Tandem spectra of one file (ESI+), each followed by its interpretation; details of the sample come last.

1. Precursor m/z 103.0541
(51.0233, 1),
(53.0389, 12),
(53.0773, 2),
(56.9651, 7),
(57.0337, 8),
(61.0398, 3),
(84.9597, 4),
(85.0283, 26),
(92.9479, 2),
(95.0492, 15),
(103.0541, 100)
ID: Composition C8H7+; not identified further. RT = 11.0 min

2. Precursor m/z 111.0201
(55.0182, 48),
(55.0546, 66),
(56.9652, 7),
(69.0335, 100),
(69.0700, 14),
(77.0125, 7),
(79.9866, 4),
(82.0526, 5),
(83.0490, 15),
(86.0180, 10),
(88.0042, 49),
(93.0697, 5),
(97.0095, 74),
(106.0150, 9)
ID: Best ion formula, uncertain: C4H8KO+. Another ion of the same compound would help confirm this. RT = 11.3 min

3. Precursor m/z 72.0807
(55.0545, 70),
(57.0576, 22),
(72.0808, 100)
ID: Composition C4H10N+; not identified further. RT = 11.5 min.
Peaks:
- 55.0545 = C4H7+ (NH3 lost)
- 72.0808 = C4H10N+ (precursor)

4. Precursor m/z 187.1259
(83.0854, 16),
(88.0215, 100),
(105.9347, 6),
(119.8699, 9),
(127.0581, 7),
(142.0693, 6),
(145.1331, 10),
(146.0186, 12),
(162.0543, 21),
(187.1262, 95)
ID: C9H19N2S+; most likely C9H18N2S as [M+H]+. No structure assigned. RT = 11.5 min.
Peaks:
- 83.0854 = C6H11+
- 88.0215 = C3H6NS+ (C6H13N lost)
- 127.0581 = C7H11S+ (C2H8N2 lost)
- 142.0693 = C7H12NS+ (C2H7N lost)
- 187.1262 = C9H19N2S+ (precursor)
Candidates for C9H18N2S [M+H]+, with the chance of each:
- 0.05 3-cyclohexyl-1,1-dimethylthiourea, CN(C)C(=S)NC1CCCCC1
- 0.04 3-butyl-2,3,6,7-tetrahydro-1,4-thiazepin-5-amine, CCCCC1CSCCC(N)=N1
- 0.04 CSCC(N)=NC1CCCCC1 (in silico)
- 0.87 something else

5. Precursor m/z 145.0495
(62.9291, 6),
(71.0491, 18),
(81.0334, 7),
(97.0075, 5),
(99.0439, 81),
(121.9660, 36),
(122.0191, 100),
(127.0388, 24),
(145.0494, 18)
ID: Composition C6H9O4+; not identified further. A better scan would help confirm this. RT = 11.4 min

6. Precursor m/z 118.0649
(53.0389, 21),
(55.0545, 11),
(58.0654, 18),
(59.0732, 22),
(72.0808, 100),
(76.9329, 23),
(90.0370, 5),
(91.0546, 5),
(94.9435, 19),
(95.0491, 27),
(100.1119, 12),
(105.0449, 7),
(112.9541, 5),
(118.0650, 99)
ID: Composition C8H8N+; not identified further. RT = 11.3 min

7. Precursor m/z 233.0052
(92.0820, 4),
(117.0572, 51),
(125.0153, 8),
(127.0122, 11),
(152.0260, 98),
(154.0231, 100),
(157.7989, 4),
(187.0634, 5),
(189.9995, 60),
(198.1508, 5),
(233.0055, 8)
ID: Composition C9H9Cl2N2O+; not identified further. What was isolated is the M+2 isotope of that ion. RT = 11.3 min

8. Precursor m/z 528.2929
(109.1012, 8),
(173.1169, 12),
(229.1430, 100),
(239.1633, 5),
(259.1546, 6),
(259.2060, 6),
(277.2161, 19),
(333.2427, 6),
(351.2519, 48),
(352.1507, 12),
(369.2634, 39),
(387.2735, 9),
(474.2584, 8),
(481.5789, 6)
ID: Tentatively the lipid LPE 18:1;O3 (C23H46NO10P, [M+H]+). A better scan would help confirm this. RT = 11.3 min.
Peaks:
- 109.1012 = C8H13+
- 173.1169 = C9H17O3+
- 229.1430 = C12H21O4+
- 239.1633 = C14H23O3+
- 259.1546 = C13H23O5+
- 259.2060 = C18H27O+
- 277.2161 = C18H29O2+
- 333.2427 = C21H33O3+
- 351.2519 = C21H35O4+
- 352.1507 = C14H27NO7P+
- 369.2634 = C21H37O5+
- 387.2735 = C21H39O6+

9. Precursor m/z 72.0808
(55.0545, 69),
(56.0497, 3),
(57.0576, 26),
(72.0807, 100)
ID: C4H10N+; most likely C4H9N as [M+H]+. No structure assigned. RT = 11.3 min.
Peaks:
- 55.0545 = C4H7+ (NH3 lost)
- 56.0497 = C3H6N+ (CH4 lost)
- 72.0807 = C4H10N+ (precursor)
Candidates, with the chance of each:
- 0.38 Pyrrolidine, C1CCNC1 as [M+H]+
- 0.05 1-amino-2-methylpropan-2-ol, CC(C)(O)CN as [M+H-H2O]+
- 0.57 something else

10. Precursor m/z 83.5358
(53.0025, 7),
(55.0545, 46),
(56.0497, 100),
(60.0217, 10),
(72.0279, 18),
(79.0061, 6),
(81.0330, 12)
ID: Unknown. RT = 11.1 min

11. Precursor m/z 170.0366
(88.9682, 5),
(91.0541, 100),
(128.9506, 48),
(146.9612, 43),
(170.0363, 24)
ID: Best ion formula, uncertain: C8H9ClNO+. RT = 11.3 min.
Peaks:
- 91.0541 = C7H7+ (CH2ClNO lost)
- 170.0363 = C8H9ClNO+ (precursor)

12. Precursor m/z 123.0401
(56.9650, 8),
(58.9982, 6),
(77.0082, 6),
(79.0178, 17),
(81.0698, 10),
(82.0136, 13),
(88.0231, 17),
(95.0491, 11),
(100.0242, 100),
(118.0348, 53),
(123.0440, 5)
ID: Reads as magnesium adduct ion (MgC4H7N2O+). RT = 11.0 min

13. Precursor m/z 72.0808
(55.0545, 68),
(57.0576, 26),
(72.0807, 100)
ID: Composition C4H10N+; not identified further. Possibly formed in the source. RT = 11.2 min.
Peaks:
- 55.0545 = C4H7+ (NH3 lost)
- 72.0807 = C4H10N+ (precursor)

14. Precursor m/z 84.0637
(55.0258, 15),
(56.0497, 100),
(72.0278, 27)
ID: C4H7N2+; most likely C4H6N2 as [M+H]+. No structure assigned. What was isolated is the M+1 isotope of that ion. RT = 11.5 min

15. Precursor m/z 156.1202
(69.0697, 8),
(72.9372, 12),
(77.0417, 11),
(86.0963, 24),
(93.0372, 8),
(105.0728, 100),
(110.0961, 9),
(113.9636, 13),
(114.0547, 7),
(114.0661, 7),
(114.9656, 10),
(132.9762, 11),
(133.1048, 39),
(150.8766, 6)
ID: No annotation. RT = 11.3 min

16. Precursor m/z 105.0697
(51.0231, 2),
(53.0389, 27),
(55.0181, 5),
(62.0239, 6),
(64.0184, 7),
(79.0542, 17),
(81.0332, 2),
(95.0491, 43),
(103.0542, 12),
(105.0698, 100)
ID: Composition C8H9+; not identified further. RT = 11.1 min

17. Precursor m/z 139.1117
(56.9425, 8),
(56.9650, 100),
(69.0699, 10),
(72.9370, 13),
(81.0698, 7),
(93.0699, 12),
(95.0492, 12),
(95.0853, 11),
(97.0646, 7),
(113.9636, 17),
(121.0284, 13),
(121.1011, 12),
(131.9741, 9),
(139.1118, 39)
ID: Composition C9H15O+; not identified further. Some main peaks are unassigned, so the spectrum may be mixed. RT = 11.3 min

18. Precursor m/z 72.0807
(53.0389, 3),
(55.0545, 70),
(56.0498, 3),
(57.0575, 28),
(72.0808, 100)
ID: C4H10N+; most likely C4H9N as [M+H]+. No structure assigned. RT = 11.4 min.
Peaks:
- 55.0545 = C4H7+ (NH3 lost)
- 56.0498 = C3H6N+ (CH4 lost)
- 72.0808 = C4H10N+ (precursor)
Candidates, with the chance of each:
- 0.38 Pyrrolidine, C1CCNC1 as [M+H]+
- 0.05 1-amino-2-methylpropan-2-ol, CC(C)(O)CN as [M+H-H2O]+
- 0.57 something else

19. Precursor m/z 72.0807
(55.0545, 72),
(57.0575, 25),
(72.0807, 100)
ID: C4H10N+; most likely C4H9N as [M+H]+. No structure assigned. RT = 11.1 min.
Peaks:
- 55.0545 = C4H7+ (NH3 lost)
- 72.0807 = C4H10N+ (precursor)
Candidates, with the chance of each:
- 0.19 Pyrrolidine, C1CCNC1 as [M+H]+
- 0.05 1-amino-2-methylpropan-2-ol, CC(C)(O)CN as [M+H-H2O]+
- 0.76 something else

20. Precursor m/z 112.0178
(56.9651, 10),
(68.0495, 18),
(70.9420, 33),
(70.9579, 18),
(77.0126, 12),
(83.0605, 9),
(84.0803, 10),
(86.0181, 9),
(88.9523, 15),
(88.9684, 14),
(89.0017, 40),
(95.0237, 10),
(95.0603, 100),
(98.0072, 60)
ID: Likely inorganic or metal-containing ion. A better scan would help confirm this. RT = 11.4 min

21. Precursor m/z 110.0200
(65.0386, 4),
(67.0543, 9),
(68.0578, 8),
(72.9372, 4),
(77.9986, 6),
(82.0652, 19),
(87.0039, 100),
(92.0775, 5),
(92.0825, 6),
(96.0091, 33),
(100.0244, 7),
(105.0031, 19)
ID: Reads as magnesium adduct ion (MgC2H4N3O+). A better scan would help confirm this. RT = 11.4 min

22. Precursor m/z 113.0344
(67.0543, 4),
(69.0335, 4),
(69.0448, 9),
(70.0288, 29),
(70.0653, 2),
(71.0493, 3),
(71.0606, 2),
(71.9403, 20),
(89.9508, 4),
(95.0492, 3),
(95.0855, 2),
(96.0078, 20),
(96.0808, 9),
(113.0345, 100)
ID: Tentatively Uracil, O=c1cc[nH]c(=O)[nH]1 (C4H4N2O2, [M+H]+). RT = 11.2 min.
Peaks:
- 69.0448 = C3H5N2+ (CO2 lost)
- 70.0288 = C3H4NO+ (HNCO lost)
- 96.0078 = C4H2NO2+ (NH3 lost)
- 113.0345 = C4H5N2O2+ (precursor)
Candidates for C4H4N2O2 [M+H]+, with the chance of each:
- 0.63 Uracil, O=c1cc[nH]c(=O)[nH]1
- 0.37 something else

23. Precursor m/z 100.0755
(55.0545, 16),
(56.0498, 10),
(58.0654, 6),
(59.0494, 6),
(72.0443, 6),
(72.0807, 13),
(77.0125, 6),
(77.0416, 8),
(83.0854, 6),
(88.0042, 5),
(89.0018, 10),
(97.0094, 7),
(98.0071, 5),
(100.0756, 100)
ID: Composition C5H10NO+; not identified further. RT = 11.1 min

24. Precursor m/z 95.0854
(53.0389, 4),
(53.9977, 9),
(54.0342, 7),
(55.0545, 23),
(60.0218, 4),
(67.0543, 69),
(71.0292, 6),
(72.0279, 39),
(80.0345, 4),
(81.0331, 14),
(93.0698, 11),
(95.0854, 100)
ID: Best ion formula, uncertain: C7H11+. RT = 11.0 min.
Peaks:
- 53.0389 = C4H5+ (C3H6 lost)
- 55.0545 = C4H7+ (C3H4 lost)
- 67.0543 = C5H7+ (C2H4 lost)
- 95.0854 = C7H11+ (precursor)

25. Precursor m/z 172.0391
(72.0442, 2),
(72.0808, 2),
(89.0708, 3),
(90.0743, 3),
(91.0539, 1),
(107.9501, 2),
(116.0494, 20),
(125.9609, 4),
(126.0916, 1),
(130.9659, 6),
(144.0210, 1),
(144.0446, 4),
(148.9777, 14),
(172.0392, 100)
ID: Composition C10H6NO2+; not identified further. Another ion of the same compound would help confirm this. RT = 11.2 min

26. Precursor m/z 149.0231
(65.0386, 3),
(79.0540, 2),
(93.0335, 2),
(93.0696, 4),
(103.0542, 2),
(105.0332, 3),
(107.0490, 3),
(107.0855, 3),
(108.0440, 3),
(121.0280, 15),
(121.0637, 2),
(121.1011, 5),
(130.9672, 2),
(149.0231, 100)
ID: Composition C8H5O3+; not identified further. RT = 11.5 min

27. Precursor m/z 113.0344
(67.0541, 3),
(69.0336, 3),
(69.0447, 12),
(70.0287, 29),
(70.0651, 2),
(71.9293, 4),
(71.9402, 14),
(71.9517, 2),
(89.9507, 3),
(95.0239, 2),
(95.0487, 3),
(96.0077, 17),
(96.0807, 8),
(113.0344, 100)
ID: Tentatively Uracil, O=c1cc[nH]c(=O)[nH]1 (C4H4N2O2, [M+H]+). RT = 11.6 min.
Peaks:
- 69.0447 = C3H5N2+ (CO2 lost)
- 70.0287 = C3H4NO+ (HNCO lost)
- 95.0239 = C4H3N2O+ (H2O lost)
- 96.0077 = C4H2NO2+ (NH3 lost)
- 113.0344 = C4H5N2O2+ (precursor)
Candidates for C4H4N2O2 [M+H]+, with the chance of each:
- 0.63 Uracil, O=c1cc[nH]c(=O)[nH]1
- 0.37 something else

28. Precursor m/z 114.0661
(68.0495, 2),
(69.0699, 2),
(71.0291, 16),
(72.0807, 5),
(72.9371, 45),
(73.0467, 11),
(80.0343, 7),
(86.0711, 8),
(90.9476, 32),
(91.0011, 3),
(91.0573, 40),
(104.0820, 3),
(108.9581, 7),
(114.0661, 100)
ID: Best ion formula, uncertain: C4H8N3O+. The call may need more than this one scan. Some main peaks are unassigned, so the spectrum may be mixed. RT = 11.5 min

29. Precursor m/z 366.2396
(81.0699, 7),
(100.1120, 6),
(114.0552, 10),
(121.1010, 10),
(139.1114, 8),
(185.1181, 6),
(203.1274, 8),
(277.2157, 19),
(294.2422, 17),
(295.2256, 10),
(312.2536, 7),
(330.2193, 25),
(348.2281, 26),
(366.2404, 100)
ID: Best ion formula, uncertain: C17H37NO5P+. RT = 11.3 min.
Peaks:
- 81.0699 = C6H9+
- 100.1120 = C6H14N+
- 114.0552 = C5H8NO2+
- 121.1010 = C9H13+
- 139.1114 = C9H15O+
- 330.2193 = C17H33NO3P+ (2 H2O lost)
- 348.2281 = C17H35NO4P+ (H2O lost)
- 366.2404 = C17H37NO5P+ (precursor)
Candidates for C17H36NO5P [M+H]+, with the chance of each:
- 0.16 CCC(O)CCC1C(NO)CC(O)C1CCCCCCP(C)(=O)O
- 0.84 something else

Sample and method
Organism or sample type: Homo sapiens
Material: vaginal fluid
Method: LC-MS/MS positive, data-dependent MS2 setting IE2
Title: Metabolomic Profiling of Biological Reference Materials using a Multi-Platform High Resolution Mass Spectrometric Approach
